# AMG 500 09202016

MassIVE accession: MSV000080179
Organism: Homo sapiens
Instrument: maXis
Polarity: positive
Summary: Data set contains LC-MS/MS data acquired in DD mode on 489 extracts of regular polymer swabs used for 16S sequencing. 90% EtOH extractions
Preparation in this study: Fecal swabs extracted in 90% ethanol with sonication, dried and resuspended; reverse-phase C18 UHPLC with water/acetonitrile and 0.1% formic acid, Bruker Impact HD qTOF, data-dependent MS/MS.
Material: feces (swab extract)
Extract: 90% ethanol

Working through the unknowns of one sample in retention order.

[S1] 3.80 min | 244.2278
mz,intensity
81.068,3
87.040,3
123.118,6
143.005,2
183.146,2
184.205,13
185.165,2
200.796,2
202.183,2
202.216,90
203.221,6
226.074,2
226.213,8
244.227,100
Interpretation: Ion formula probably C14H30NO2+. A better scan would help confirm this. Estimated probability 0.84.
Assigned peaks: 123.118 C9H15+; 184.205 C12H26N+ loss of C2H4O2; 202.216 C12H28NO+ loss of C2H2O; 244.227 C14H30NO2+ precursor

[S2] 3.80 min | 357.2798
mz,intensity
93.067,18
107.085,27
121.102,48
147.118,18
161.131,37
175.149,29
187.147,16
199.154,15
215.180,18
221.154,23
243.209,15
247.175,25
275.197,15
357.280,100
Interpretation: The ion is C24H37O2+.

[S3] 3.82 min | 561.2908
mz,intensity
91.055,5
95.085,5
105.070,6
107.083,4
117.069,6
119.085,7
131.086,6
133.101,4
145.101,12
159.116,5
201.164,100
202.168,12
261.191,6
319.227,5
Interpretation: Ion formula probably C27H45O12+. Another ion of the same compound would help confirm this. Estimated probability 0.80.
Assigned peaks: 91.055 C7H7+; 95.085 C7H11+; 105.070 C8H9+; 117.069 C9H9+; 119.085 C9H11+; 131.086 C10H11+; 133.101 C10H13+; 145.101 C11H13+; 159.116 C12H15+; 201.164 C15H21+; 319.227 C20H31O3+

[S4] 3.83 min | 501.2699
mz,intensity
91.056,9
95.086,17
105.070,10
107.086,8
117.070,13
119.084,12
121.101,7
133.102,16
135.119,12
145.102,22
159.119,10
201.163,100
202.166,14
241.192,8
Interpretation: Ion formula probably C25H41O10+. A better scan would help confirm this. Estimated probability 0.78.
Assigned peaks: 95.086 C7H11+; 105.070 C8H9+; 107.086 C8H11+; 117.070 C9H9+; 121.101 C9H13+; 133.102 C10H13+; 201.163 C15H21+

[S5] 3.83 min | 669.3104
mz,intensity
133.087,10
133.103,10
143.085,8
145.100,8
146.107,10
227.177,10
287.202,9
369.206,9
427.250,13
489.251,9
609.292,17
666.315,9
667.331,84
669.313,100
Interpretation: Ion formula probably C31H50NaO14+. A better scan would help confirm this.

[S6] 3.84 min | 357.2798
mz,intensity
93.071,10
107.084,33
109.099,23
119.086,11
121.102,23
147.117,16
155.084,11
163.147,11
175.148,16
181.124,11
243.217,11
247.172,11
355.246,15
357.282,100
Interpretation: Small ions: 147.117 C11H15+, 93.071 C7H9+.

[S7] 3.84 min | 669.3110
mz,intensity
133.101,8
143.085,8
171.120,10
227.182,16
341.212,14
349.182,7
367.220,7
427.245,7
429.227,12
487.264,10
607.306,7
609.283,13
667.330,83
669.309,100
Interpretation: Ion formula probably C31H50NaO14+. A better scan would help confirm this.

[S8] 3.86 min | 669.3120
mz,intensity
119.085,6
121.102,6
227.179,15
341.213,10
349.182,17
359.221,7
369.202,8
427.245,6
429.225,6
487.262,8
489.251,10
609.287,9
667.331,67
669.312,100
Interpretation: Ion formula probably C31H50NaO14+. A better scan would help confirm this.

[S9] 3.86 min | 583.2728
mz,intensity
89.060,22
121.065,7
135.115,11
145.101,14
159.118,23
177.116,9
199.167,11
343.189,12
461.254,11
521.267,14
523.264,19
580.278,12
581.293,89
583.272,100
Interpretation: Ion formula probably C27H44NaO12+. A better scan would help confirm this.

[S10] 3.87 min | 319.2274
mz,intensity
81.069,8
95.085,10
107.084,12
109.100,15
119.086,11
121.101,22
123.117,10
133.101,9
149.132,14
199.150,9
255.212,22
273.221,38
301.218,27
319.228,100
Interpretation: The ion is C20H31O3+. A better scan would help confirm this. Estimated probability 0.97.
Assigned peaks: 81.069 C6H9+; 95.085 C7H11+; 119.086 C9H11+; 121.101 C9H13+; 123.117 C9H15+; 133.101 C10H13+; 149.132 C11H17+; 255.212 C19H27+ loss of CH2O2 + H2O; 273.221 C19H29O+ loss of CH2O2; 319.228 C20H31O3+ precursor

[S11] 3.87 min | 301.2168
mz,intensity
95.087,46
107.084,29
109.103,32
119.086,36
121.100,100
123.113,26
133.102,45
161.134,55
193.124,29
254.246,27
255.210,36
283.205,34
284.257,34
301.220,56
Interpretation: Precursor loses H2O to 283.205, CH2O2 to 255.210. Small ions: 121.100 C9H13+, 119.086 C9H11+.

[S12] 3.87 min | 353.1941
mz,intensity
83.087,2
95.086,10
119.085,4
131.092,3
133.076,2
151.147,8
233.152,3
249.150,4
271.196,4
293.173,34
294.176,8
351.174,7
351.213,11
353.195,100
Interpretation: Ion formula probably C17H30NaO6+. Estimated probability 0.82.
Assigned peaks: 95.086 C7H11+; 119.085 C9H11+; 233.152 C13H22NaO2+; 353.195 C17H30NaO6+ precursor

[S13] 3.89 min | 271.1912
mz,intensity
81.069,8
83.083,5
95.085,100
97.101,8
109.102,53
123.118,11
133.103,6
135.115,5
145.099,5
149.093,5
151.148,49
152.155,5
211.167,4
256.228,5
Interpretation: Likely formula C15H26O4 ([M+H]+, ion C15H27O4+). A better scan would help confirm this. Estimated probability 0.84.
Assigned peaks: 95.085 C7H11+; 97.101 C7H13+; 109.102 C8H13+; 151.148 C11H19+

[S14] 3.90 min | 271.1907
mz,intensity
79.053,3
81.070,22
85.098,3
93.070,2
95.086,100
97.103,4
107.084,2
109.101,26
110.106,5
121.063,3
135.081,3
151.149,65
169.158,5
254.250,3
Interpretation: Likely formula C15H26O4 ([M+H]+, ion C15H27O4+). Estimated probability 0.87.
Assigned peaks: 81.070 C6H9+; 95.086 C7H11+; 109.101 C8H13+; 151.149 C11H19+; 169.158 C11H21O+

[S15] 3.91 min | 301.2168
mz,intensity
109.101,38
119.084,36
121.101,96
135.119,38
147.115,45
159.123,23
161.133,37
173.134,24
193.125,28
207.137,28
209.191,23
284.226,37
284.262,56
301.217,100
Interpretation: The ion is C20H29O2+.

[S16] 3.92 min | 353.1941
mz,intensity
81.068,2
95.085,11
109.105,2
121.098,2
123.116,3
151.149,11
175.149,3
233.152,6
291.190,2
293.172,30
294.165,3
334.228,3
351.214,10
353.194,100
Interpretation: Ion formula probably C17H30NaO6+. A better scan would help confirm this. Estimated probability 0.84.
Assigned peaks: 95.085 C7H11+; 123.116 C9H15+; 175.149 C13H19+; 233.152 C13H22NaO2+; 293.172 C15H26NaO4+ loss of C2H4O2; 353.194 C17H30NaO6+ precursor

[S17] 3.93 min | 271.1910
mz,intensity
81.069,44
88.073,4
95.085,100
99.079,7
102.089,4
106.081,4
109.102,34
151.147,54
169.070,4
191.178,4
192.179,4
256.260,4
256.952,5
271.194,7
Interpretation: Likely formula C15H26O4 ([M+H]+, ion C15H27O4+). A better scan would help confirm this. Estimated probability 0.84.
Assigned peaks: 95.085 C7H11+; 109.102 C8H13+; 151.147 C11H19+

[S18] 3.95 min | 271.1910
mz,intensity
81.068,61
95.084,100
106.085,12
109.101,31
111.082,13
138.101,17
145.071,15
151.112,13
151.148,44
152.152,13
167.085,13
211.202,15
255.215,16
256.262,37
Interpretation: The ion is C15H27O4+. A better scan would help confirm this. Much of the strong signal is not assigned to this ion.

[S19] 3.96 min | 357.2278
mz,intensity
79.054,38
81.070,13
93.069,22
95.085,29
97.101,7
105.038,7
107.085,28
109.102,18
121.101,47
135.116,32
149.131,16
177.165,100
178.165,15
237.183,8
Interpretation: Likely formula C19H32O6 ([M+H]+, ion C19H33O6+). Estimated probability 0.96.
Assigned peaks: 79.054 C6H7+; 81.070 C6H9+; 95.085 C7H11+; 97.101 C7H13+; 107.085 C8H11+; 121.101 C9H13+; 135.116 C10H15+

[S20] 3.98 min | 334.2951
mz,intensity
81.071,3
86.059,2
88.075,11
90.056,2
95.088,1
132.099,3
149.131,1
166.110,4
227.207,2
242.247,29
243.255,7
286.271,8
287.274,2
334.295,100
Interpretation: Ion formula probably C18H40NO4+. A better scan would help confirm this. Estimated probability 0.79.
Assigned peaks: 86.059 C4H8NO+; 88.075 C4H10NO+; 242.247 C15H32NO+ loss of C3H8O3; 334.295 C18H40NO4+ precursor

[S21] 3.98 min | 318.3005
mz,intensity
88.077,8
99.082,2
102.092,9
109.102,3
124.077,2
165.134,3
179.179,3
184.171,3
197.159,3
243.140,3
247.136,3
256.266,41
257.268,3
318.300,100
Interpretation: Ion formula probably C18H40NO3+.

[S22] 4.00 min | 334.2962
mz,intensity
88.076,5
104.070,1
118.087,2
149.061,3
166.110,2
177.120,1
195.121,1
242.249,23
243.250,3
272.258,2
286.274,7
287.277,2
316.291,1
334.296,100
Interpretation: Ion formula probably C18H40NO4+. A better scan would help confirm this.

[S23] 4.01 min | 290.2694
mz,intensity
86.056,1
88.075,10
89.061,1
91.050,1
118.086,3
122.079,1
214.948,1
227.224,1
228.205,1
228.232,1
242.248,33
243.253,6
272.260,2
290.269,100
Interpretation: The ion is C16H36NO3+. A better scan would help confirm this. Estimated probability 0.95.
Ranked candidates for C16H36NO3 [M]+: dodecyl-hydroxy-bis(2-hydroxyethyl)azanium, CCCCCCCCCCCC[N+](O)(CCO)CCO, p=0.30; something else, p=0.70
Assigned peaks: 88.075 C4H10NO+; 118.086 C5H12NO2+; 242.248 C15H32NO+ loss of CH4O2; 290.269 C16H36NO3+ precursor

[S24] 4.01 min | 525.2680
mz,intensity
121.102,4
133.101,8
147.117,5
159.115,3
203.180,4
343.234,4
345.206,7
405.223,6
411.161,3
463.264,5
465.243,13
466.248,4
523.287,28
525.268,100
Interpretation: Ion formula probably C25H42NaO10+. A better scan would help confirm this. Estimated probability 0.69.
Assigned peaks: 121.102 C9H13+; 133.101 C10H13+; 147.117 C11H15+; 203.180 C15H23+; 405.223 C21H34NaO6+; 411.161 C18H28NaO9+; 463.264 C24H40NaO7+ loss of CH2O3; 465.243 C23H38NaO8+ loss of C2H4O2; 525.268 C25H42NaO10+ precursor

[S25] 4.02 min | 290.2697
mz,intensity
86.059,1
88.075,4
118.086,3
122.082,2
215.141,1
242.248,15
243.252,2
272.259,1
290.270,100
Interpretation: Likely formula C16H35NO3 ([M+H]+, ion C16H36NO3+). Likely class: Organonitrogen compounds. Estimated probability 0.81.
Ranked candidates for C16H35NO3 [M+H]+: N,N-bis(2-hydroxyethyl)dodecan-1-amine oxide, CCCCCCCCCCCC[N+]([O-])(CCO)CCO, p=0.46; something else, p=0.54
Assigned peaks: 86.059 C4H8NO+; 88.075 C4H10NO+; 118.086 C5H12NO2+; 122.082 C4H12NO3+; 242.248 C15H32NO+ loss of CH4O2; 272.259 C16H34NO2+ loss of H2O; 290.270 C16H36NO3+ precursor

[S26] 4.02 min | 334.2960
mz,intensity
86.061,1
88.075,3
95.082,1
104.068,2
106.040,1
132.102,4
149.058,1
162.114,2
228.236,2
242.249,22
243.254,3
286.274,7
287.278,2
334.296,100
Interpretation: Ion formula probably C18H40NO4+. A better scan would help confirm this. Estimated probability 0.79.
Assigned peaks: 88.075 C4H10NO+; 132.102 C6H14NO2+; 242.249 C15H32NO+ loss of C3H8O3; 286.274 C17H36NO2+ loss of CH4O2; 334.296 C18H40NO4+ precursor

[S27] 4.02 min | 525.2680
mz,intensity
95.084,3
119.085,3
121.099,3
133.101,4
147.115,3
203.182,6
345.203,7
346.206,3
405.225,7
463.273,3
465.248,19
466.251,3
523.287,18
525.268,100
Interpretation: Ion formula probably C25H42NaO10+. A better scan would help confirm this. Estimated probability 0.75.
Assigned peaks: 119.085 C9H11+; 133.101 C10H13+; 345.203 C19H30NaO4+; 465.248 C25H37O8+ loss of H5NaO2; 525.268 C25H42NaO10+ precursor

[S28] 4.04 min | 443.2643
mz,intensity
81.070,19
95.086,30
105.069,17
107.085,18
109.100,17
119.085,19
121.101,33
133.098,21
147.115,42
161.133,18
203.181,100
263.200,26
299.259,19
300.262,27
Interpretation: The ion is C23H39O8+. A better scan would help confirm this.

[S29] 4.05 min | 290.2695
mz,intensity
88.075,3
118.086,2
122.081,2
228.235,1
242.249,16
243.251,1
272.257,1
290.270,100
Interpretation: The ion is C16H36NO3+. A better scan would help confirm this.
